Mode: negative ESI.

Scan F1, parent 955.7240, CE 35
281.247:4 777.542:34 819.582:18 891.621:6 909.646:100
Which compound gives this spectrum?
Tentative composition C58H99O10-. This ion alone may not settle the call. Much of the strong signal is not assigned to this ion. Eluted at 9.5 min.

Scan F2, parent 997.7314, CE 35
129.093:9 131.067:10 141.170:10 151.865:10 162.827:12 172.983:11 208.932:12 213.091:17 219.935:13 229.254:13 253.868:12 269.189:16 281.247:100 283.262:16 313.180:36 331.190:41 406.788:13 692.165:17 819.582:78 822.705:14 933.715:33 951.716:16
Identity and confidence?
Mass differences fit CH2O2 + H2O to 933.715. Eluted at 9.4 min.

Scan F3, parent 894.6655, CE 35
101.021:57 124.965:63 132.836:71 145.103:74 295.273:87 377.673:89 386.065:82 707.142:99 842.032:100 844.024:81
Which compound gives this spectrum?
Tentative composition C49H93NNaO11-. This ion alone may not settle the call. Much of the strong signal is not assigned to this ion. Eluted at 9.6 min.

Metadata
Sample origin: Homo sapiens
Mass spectrometer: Obitrap ID-X Tribrid
Sample metadata: decomposition stage: Fresh; clinical group: deceased body donor; time: 2-10 days (fresh, pre-placement); method: HILIC, negative ESI, metabolomics; material: tibial bone
Data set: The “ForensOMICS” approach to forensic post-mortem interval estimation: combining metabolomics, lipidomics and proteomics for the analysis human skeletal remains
